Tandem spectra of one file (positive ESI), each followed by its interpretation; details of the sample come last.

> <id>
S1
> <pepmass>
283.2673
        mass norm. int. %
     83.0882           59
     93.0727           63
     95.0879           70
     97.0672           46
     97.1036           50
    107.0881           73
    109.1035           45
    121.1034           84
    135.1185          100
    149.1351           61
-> Unassigned. Retention time: 7.6 min.

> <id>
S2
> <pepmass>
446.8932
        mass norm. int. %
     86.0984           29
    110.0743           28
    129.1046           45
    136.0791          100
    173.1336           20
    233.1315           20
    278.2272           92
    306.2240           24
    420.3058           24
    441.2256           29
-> Low-mass fragments fit 173.1336 C13H17+. Retention time: 4.6 min.

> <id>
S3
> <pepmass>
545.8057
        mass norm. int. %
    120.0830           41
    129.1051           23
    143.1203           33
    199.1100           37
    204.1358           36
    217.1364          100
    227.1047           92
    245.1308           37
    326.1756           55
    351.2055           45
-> Unknown. Retention time: 4.2 min.

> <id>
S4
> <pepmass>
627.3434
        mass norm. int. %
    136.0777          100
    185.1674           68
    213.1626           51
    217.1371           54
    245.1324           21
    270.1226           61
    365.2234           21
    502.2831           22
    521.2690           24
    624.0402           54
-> Unassigned. Retention time: 4.2 min.

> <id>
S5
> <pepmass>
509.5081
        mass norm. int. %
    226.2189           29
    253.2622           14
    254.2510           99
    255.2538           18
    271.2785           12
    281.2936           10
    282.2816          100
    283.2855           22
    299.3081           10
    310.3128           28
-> [M+H]+ of C32H64N2O2; a weak lead is N-[2-(tetradecanoylamino)ethyl]hexadecanamide, CCCCCCCCCCCCCCCC(=O)NCCNC(=O)CCCCCCCCCCCCC or something close to it. This scan alone may not settle the call. (p = 0.50). Retention time: 11.2 min.
Structure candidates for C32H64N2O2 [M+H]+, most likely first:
N-[2-(tetradecanoylamino)ethyl]hexadecanamide, CCCCCCCCCCCCCCCC(=O)NCCNC(=O)CCCCCCCCCCCCC: 0.50
not listed: 0.50
Peak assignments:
226.2189 C14H28NO+
282.2816 C18H36NO+
299.3081 C18H39N2O+
310.3128 C20H40NO+

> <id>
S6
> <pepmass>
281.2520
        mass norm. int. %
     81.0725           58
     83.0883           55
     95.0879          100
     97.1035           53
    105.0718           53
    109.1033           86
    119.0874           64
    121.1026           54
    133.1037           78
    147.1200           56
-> No annotation. Retention time: 7.3 min.

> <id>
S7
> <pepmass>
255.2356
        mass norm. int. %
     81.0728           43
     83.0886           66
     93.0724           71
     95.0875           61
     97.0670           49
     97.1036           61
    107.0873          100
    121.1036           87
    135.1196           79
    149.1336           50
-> No confident match or formula. Retention time: 6.9 min.

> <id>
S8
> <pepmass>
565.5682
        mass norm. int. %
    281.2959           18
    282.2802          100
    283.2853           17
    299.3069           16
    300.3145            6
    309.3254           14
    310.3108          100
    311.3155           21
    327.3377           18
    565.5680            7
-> [M+H]+ of C36H72N2O2; a weak lead is N-[2-(hexadecanoylamino)ethyl]octadecanamide, CCCCCCCCCCCCCCCCCC(=O)NCCNC(=O)CCCCCCCCCCCCCCC or something close to it. Class: Fatty Acyls. (p = 0.64). Retention time: 13.1 min.
Structure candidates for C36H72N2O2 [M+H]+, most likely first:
N-[2-(hexadecanoylamino)ethyl]octadecanamide, CCCCCCCCCCCCCCCCCC(=O)NCCNC(=O)CCCCCCCCCCCCCCC: 0.64
not listed: 0.36
Peak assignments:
281.2959 C18H37N2+
282.2802 C18H36NO+
299.3069 C18H39N2O+
310.3108 C20H40NO+
327.3377 C20H43N2O+
565.5680 precursor

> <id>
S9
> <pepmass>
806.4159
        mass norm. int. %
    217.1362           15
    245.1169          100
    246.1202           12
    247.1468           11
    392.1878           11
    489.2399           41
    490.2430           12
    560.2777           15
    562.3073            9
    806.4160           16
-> [M+H]+ of C41H55N7O10; a weak lead is CC(NC(=O)C(NC(=O)C(N)Cc1ccccc1)C(C)C)C(=O)N1CCCC1C(=O)NC(Cc1ccccc1)C(=O)N1CCCC1C(=O)NC(CCC(=O)O)C(=O)O or something close to it. Class: Carboxylic acids and derivatives. (p = 0.60). Retention time: 4.2 min.
Structure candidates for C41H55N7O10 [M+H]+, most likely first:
CC(NC(=O)C(NC(=O)C(N)Cc1ccccc1)C(C)C)C(=O)N1CCCC1C(=O)NC(Cc1ccccc1)C(=O)N1CCCC1C(=O)NC(CCC(=O)O)C(=O)O: 0.60
not listed: 0.40
Peak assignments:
247.1468 C14H19N2O2+
489.2399 C29H33N2O5+
806.4160 precursor

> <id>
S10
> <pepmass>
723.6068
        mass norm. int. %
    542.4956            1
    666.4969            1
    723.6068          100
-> Best ion formula, uncertain: C44H80N2NaO4+. This ion alone may not settle the call. (p = 0.67). Retention time: 9.6 min.

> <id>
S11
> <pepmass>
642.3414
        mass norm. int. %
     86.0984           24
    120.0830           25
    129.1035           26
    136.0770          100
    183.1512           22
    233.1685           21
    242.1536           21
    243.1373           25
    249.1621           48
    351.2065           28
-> Low-mass fragments fit 136.0770 C8H10NO+. Often a marker: 136.0770 (tyrosine immonium); isomers are possible. Retention time: 4.2 min.

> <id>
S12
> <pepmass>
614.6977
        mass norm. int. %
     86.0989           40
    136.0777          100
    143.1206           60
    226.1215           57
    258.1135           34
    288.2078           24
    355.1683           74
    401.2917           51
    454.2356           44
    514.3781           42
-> Unknown. Retention time: 6.2 min.

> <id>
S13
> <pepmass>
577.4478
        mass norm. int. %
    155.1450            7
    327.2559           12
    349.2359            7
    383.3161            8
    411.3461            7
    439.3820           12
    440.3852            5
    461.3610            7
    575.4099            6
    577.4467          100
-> Best ion formula, uncertain: C33H62NaO6+. Retention time: 11.7 min.
Peak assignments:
327.2559 C19H35O4+
349.2359 C19H34NaO4+
439.3820 C27H51O4+
461.3610 C27H50NaO4+
577.4467 precursor

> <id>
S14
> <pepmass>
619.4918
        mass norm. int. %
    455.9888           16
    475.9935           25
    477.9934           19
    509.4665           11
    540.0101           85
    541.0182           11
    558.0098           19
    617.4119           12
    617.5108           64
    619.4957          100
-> Ion formula C36H68NaO6+; adduct and structure open. This scan alone may not settle the call. Much of the strong signal is not assigned to this ion. Retention time: 12.7 min.

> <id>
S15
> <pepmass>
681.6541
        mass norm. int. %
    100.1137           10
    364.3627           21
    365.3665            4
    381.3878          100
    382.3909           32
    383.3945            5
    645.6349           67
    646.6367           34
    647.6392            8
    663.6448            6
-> [M+H]+ of C42H84N2O4; a weak lead is CCCCCCC(O)CCCCCCCCCCC(=O)NCCCCCCNC(=O)CCCCCCCCCCC(O)CCCCCC or something close to it. Class: Fatty Acyls. (p = 0.51). Retention time: 9.6 min.
Structure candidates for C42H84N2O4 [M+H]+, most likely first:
CCCCCCC(O)CCCCCCCCCCC(=O)NCCCCCCNC(=O)CCCCCCCCCCC(O)CCCCCC: 0.51
CCCCCCCCC(O)CCCCCCCCC(=O)NCCCCCCNC(=O)CCCCCCCCC(O)CCCCCCCC: 0.04
not listed: 0.45
Peak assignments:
381.3878 C24H49N2O+
645.6349 C42H81N2O2+ (loss of 2 H2O)
663.6448 C42H83N2O3+ (loss of H2O)

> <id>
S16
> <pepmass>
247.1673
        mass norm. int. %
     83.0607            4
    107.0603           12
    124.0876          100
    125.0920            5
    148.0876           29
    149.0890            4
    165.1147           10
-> Best ion formula, uncertain: C12H19N6+. (p = 0.74). Retention time: 13.2 min.
Peak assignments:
107.0603 C6H7N2+
124.0876 C6H10N3+
148.0876 C8H10N3+ (loss of C4H9N3)
165.1147 C8H13N4+ (loss of C4H6N2)

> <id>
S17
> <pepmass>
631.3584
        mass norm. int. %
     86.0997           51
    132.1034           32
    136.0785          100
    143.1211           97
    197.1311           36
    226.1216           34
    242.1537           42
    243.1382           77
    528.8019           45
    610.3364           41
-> Low-mass fragments fit 132.1034 C6H14NO2+. Retention time: 5.4 min.

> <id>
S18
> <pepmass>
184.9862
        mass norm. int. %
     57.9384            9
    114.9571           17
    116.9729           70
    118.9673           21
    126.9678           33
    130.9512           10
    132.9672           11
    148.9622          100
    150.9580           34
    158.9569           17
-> Likely inorganic or metal-containing ion. (p = 0.80). Retention time: 13.2 min.

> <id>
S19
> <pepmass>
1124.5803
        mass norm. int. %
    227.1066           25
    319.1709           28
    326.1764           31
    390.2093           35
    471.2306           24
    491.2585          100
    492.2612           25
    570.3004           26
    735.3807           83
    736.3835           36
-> Best ion formula, uncertain: C53H90NO24+. This ion alone may not settle the call. (p = 0.87). Retention time: 5.5 min.
Peak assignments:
227.1066 C15H15O2+
319.1709 C22H23O2+
326.1764 C20H24NO3+
390.2093 C25H28NO3+
491.2585 C34H35O3+
735.3807 C35H59O16+

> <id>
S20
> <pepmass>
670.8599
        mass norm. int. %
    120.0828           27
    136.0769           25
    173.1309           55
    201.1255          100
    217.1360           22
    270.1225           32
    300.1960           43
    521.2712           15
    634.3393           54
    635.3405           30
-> Low-mass fragments fit 136.0769 C8H10NO+. Often a marker: 136.0769 (tyrosine immonium); isomers are possible. Retention time: 4.3 min.

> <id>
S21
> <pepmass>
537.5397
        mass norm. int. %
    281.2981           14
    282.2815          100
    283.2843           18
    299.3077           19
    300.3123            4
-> [M+H]+ of C34H68N2O2; a weak lead is N-[2-(hexadecanoylamino)ethyl]hexadecanamide, CCCCCCCCCCCCCCCC(=O)NCCNC(=O)CCCCCCCCCCCCCCC or something close to it. Class: Fatty Acyls. (p = 0.64). Retention time: 12.0 min.
Structure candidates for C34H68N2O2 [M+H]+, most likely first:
N-[2-(hexadecanoylamino)ethyl]hexadecanamide, CCCCCCCCCCCCCCCC(=O)NCCNC(=O)CCCCCCCCCCCCCCC: 0.64
not listed: 0.36
Peak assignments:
281.2981 C18H37N2+
282.2815 C18H36NO+
299.3077 C18H39N2O+

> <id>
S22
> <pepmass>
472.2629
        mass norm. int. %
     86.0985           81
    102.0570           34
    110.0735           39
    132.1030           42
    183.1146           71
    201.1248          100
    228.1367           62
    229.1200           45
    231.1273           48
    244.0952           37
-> Low-mass fragments fit 132.1030 C6H14NO2+. Retention time: 4.1 min.

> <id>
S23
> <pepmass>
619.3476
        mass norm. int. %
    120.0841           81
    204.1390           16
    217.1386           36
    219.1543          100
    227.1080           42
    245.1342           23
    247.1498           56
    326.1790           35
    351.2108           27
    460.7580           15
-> Best ion formula, uncertain: C30H47N6O8+. The call may need more than this one scan. (p = 0.64). Retention time: 4.5 min.
Peak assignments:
204.1390 C13H18NO+
227.1080 C15H15O2+
245.1342 C19H17+
247.1498 C19H19+

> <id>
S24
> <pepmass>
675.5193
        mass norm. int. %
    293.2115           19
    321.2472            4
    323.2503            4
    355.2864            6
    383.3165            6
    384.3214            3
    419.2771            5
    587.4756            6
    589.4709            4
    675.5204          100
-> Best ion formula, uncertain: C39H72NaO7+. Retention time: 11.6 min.
Peak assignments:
355.2864 C21H39O4+
419.2771 C23H40NaO5+

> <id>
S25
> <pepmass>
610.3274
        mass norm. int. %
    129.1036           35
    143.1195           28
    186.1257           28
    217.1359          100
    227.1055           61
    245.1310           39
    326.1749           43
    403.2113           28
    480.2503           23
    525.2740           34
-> Low-mass fragments fit 143.1195 C7H15N2O+. Retention time: 4.2 min.

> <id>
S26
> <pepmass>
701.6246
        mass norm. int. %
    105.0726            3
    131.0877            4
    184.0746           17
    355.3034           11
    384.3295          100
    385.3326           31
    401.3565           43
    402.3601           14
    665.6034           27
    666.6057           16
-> Best ion formula, uncertain: C44H81N2O4+. This scan alone may not settle the call. (p = 0.68). Retention time: 9.6 min.
Structure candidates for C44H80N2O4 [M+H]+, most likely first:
CCCCCCC(O)CCCCCCCCCCC(=O)NCc1cccc(CNC(=O)CCCCCCCCCCC(O)CCCCCC)c1: 0.15
not listed: 0.85
Peak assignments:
184.0746 C9H12O4+•
355.3034 C25H39O+
384.3295 C26H42NO+
401.3565 C26H45N2O+
665.6034 C44H77N2O2+ (loss of 2 H2O)
666.6057 C44H78N2O2+•

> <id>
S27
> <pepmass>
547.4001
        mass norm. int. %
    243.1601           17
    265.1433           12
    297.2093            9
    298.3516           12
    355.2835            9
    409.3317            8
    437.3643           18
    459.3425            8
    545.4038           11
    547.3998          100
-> Best ion formula, uncertain: C31H56NaO6+. Retention time: 10.9 min.
Peak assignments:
243.1601 C13H23O4+
297.2093 C17H29O4+
547.3998 precursor

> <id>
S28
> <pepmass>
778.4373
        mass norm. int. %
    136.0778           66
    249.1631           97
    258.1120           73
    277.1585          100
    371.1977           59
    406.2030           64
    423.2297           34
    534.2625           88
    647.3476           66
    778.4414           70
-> C38H56N11O7+; most likely C38H55N11O7 as [M+H]+. No structure assigned. Class: Carboxylic acids and derivatives. This scan alone may not settle the call. (p = 0.71). Retention time: 4.3 min.
Peak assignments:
249.1631 C19H21+
778.4414 precursor

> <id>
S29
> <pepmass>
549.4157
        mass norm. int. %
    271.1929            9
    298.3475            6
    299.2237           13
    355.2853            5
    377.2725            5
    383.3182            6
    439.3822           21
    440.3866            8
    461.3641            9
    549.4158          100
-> Best ion formula, uncertain: C31H58NaO6+. Retention time: 11.3 min.
Peak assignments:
271.1929 C15H27O4+
299.2237 C17H31O4+
383.3182 C23H43O4+
439.3822 C27H51O4+
549.4158 precursor

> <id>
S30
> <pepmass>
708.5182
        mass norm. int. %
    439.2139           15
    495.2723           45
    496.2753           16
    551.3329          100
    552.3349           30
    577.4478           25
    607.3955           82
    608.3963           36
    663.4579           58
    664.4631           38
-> Ranked ion formulas (unconfirmed): C37H75NO9P+ (score 0.53, explains 80%). Top candidate: [M+H]+ of C37H74NO9P. Assuming C37H75NO9P+: fragment formulas: 663.4579 C35H68O9P+, 607.3955 C31H60O9P+, 577.4478 C35H61O6+, 551.3329 C27H52O9P+, 495.2723 C23H44O9P+, 439.2139 C19H36O9P+. Retention time: 11.8 min.

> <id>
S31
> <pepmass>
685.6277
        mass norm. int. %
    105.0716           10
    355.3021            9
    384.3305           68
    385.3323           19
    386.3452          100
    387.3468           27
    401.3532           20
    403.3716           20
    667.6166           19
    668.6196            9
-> Best ion formula, uncertain: C44H81N2O3+. (p = 0.59). Retention time: 11.1 min.
Structure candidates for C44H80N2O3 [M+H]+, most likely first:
CCCCCCCCCCCCCCCCCC(=O)NCc1cccc(CNC(=O)CCCCCCCCCCC(O)CCCCCC)c1: 0.26
not listed: 0.74
Peak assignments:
355.3021 C25H39O+
386.3452 C26H44NO+
401.3532 C26H45N2O+
403.3716 C26H47N2O+
667.6166 C44H79N2O2+ (loss of H2O)

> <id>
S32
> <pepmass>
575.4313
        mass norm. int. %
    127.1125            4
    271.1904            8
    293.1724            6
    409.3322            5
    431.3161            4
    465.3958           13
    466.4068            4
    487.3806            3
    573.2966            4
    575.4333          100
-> C33H60NaO6+; most likely C33H60O6 as [M+Na]+. No structure assigned. Class: Glycerolipids. (p = 0.94). Retention time: 11.3 min.
Peak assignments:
127.1125 C8H15O+
293.1724 C15H26NaO4+
431.3161 C25H44NaO4+
575.4333 precursor

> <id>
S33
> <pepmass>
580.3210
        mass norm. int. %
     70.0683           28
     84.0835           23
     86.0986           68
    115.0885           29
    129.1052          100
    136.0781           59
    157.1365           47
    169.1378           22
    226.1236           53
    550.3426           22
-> Unknown. Retention time: 5.1 min.

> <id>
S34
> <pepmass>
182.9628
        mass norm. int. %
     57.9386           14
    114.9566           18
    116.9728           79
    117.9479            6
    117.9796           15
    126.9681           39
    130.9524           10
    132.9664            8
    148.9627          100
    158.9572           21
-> Likely inorganic or metal-containing ion. (p = 0.80). Retention time: 13.2 min.

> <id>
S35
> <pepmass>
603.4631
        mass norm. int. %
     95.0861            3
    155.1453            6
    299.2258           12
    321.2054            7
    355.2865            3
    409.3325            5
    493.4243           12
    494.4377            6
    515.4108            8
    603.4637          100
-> Ion formula C35H64NaO6+; adduct and structure open. Class: Glycerolipids. (p = 0.98). Retention time: 11.8 min.
Peak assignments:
95.0861 C7H11+
355.2865 C21H39O4+
603.4637 precursor

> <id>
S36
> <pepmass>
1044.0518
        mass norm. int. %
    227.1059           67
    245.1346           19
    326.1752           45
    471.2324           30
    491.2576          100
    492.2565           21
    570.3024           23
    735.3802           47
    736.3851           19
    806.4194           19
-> No confident match or formula. Retention time: 5.9 min.

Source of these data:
Source given for the study: food metagenome
Mass spectrometer: maXis
Run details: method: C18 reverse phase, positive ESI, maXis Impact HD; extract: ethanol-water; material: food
Title: GFOP - Food - Plate1-26;28
